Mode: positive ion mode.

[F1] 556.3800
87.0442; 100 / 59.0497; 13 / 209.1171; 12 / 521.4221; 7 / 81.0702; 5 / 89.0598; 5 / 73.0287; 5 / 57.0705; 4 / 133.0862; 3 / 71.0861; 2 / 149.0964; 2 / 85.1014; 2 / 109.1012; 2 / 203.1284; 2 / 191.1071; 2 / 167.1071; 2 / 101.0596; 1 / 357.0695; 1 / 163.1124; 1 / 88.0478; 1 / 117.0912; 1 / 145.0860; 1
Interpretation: Small ions: 89.0598 C4H9O2+, 87.0442 C4H7O2+, 81.0702 C6H9+, 59.0497 C3H7O+. Candidate ion formulas, none certain: C37H50NO3+ (86% of fragment height). Retention 388 s.

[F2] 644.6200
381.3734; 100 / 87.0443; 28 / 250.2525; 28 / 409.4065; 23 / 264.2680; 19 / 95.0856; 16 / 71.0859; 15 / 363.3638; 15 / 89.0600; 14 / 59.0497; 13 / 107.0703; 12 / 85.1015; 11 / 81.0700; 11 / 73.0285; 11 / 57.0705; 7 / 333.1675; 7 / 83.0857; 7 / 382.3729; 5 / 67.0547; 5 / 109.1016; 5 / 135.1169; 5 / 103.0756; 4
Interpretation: Small ions: 107.0703 C4H11O3+, 95.0856 C7H11+, 89.0600 C4H9O2+, 87.0443 C4H7O2+, 85.1015 C6H13+, 83.0857 C6H11+, 81.0700 C6H9+, 73.0285 C3H5O2+, 71.0859 C5H11+, 59.0497 C3H7O+, 57.0705 C4H9+. Candidate ion formulas, none certain: C39H82NO5+ (69% of fragment height). Retention 412 s.

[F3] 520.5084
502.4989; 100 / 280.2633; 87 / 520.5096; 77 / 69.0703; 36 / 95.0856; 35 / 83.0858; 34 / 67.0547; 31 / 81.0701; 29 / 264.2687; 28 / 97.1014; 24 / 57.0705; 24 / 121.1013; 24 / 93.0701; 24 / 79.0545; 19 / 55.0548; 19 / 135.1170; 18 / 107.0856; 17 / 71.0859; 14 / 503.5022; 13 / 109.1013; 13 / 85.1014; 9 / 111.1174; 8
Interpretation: Ion C34H66NO2+, likely [M+H-H2O]+ of C34H67NO3; structure open. (p = 0.72). Retention 352 s.
Annotated peaks: 55.0548 C4H7+; 57.0705 C4H9+; 67.0547 C5H7+; 69.0703 C5H9+; 71.0859 C5H11+; 79.0545 C6H7+; 81.0701 C6H9+; 83.0858 C6H11+; 85.1014 C6H13+; 93.0701 C7H9+; 95.0856 C7H11+; 97.1014 C7H13+; 107.0856 C8H11+; 109.1013 C8H13+; 111.1174 C8H15+; 135.1170 C10H15+; 264.2687 C18H34N+; 280.2633 C18H34NO+; 502.4989 C34H64NO+; 520.5096 C34H66NO2+ precursor

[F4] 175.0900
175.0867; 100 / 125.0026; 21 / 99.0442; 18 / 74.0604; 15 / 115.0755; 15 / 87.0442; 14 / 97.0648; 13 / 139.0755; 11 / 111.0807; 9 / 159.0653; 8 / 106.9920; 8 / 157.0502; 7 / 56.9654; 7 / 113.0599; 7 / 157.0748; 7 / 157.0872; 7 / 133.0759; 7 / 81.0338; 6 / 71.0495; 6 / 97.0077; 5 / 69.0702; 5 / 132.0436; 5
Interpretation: Small ions: 74.0604 C3H8NO+, 69.0702 C5H9+. Retention 38 s.

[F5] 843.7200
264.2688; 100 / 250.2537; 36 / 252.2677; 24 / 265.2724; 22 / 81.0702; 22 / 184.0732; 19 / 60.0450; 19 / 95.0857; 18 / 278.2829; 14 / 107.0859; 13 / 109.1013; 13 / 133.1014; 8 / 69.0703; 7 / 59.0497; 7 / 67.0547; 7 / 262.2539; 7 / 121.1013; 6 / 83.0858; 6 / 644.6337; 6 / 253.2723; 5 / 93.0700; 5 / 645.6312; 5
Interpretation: Small ions: 109.1013 C8H13+, 107.0859 C8H11+, 95.0857 C7H11+, 93.0700 C7H9+, 83.0858 C6H11+, 81.0702 C6H9+, 69.0703 C5H9+, 67.0547 C5H7+, 60.0450 C2H6NO+, 59.0497 C3H7O+. Retention 435 s.

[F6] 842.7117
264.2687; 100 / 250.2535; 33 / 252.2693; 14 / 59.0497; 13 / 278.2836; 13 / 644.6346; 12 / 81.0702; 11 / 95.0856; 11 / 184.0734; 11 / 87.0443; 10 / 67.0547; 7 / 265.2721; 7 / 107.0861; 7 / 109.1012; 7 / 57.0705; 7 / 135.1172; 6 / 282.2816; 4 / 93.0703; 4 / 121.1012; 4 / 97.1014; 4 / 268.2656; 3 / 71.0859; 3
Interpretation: Likely the lipid HexCer 43:1;O3 (C49H95NO9, [M+H]+). (p = 0.86). Retention 446 s.
Annotated peaks: 57.0705 C4H9+; 59.0497 C3H7O+; 67.0547 C5H7+; 81.0702 C6H9+; 87.0443 C4H7O2+; 95.0856 C7H11+; 107.0861 C8H11+; 109.1012 C8H13+; 135.1172 C10H15+; 184.0734 C9H12O4+•; 250.2535 C17H32N+; 252.2693 C17H34N+; 264.2687 C18H34N+; 278.2836 C19H36N+; 282.2816 C18H36NO+; 644.6346 C43H82NO2+

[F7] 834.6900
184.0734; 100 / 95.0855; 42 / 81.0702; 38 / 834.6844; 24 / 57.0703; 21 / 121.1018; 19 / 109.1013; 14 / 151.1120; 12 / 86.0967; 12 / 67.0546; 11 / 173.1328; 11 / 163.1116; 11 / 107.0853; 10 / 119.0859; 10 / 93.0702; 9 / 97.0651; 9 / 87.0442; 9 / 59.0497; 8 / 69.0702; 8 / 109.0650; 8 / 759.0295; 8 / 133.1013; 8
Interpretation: Small ions: 173.1328 C13H17+, 119.0859 C9H11+, 109.1013 C8H13+, 107.0853 C8H11+, 95.0855 C7H11+, 93.0702 C7H9+, 87.0442 C4H7O2+, 86.0967 C5H12N+, 81.0702 C6H9+, 69.0702 C5H9+, 67.0546 C5H7+, 59.0497 C3H7O+, 57.0703 C4H9+. Retention 392 s.

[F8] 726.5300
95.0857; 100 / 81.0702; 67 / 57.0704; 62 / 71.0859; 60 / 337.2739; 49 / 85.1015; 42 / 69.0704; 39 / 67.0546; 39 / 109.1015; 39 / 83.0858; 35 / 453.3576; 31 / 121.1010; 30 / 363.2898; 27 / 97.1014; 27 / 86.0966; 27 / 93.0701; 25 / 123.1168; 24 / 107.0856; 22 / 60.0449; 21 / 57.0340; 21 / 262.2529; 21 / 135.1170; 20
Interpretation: Small ions: 135.1170 C10H15+, 123.1168 C9H15+, 109.1015 C8H13+, 107.0856 C8H11+, 97.1014 C7H13+, 95.0857 C7H11+, 93.0701 C7H9+, 86.0966 C5H12N+, 85.1015 C6H13+, 83.0858 C6H11+, 81.0702 C6H9+, 71.0859 C5H11+, 69.0704 C5H9+, 67.0546 C5H7+, 60.0449 C2H6NO+, 57.0704 C4H9+, 57.0340 C3H5O+. Often a marker: 86.0966 (leucine or isoleucine immonium); isomers are possible. Candidate ion formulas, none certain: C44H72NO7+ (100% of fragment height). Retention 379 s.

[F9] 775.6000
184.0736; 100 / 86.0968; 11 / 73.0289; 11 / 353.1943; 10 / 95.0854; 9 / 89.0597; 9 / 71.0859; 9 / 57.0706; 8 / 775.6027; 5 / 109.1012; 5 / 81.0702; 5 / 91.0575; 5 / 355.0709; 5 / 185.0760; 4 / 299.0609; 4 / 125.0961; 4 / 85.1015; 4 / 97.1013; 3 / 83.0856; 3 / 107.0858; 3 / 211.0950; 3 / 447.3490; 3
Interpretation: Tentative composition C42H84N2O8P+. This ion alone may not settle the call. (p = 0.68). Retention 404 s.
Annotated peaks: 57.0706 C4H9+; 71.0859 C5H11+; 73.0289 C3H5O2+; 81.0702 C6H9+; 86.0968 C5H12N+; 95.0854 C7H11+; 109.1012 C8H13+; 184.0736 C5H15NO4P+; 775.6027 C42H84N2O8P+ precursor

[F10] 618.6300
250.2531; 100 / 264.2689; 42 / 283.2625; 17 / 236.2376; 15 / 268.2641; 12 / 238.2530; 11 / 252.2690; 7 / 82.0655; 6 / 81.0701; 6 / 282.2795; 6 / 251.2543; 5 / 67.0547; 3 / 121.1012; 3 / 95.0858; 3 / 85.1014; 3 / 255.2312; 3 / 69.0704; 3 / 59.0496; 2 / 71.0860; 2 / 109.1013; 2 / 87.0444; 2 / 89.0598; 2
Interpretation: Small ions: 82.0655 C5H8N+, 81.0701 C6H9+. Retention 429 s.

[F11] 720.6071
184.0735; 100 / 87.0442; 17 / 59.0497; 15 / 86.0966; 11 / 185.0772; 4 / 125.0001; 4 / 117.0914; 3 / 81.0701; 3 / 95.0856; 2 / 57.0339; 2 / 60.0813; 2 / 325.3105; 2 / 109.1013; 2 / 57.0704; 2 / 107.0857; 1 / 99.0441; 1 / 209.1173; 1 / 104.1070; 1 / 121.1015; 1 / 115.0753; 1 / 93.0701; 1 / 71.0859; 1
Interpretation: Small ions: 87.0442 C4H7O2+, 86.0966 C5H12N+, 59.0497 C3H7O+. Retention 365 s.

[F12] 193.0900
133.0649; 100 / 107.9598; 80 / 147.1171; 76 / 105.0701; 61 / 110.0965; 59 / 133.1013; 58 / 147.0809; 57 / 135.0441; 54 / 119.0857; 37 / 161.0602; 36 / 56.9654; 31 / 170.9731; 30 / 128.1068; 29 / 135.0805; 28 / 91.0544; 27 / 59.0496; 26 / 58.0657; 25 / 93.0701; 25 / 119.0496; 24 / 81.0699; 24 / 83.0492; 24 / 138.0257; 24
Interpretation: Small ions: 59.0496 C3H7O+. Retention 85 s.

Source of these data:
Source: Homo sapiens
Instrument: Q Exactive
Study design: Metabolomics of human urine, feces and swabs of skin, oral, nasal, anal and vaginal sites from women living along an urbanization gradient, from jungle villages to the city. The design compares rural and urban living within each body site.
Extract: ethanol-water (9:1)
Method: C18 positive ESI, Q Exactive
Material: vagina
Clinical group: healthy
Data set: Amerindians UrbanizationGradient
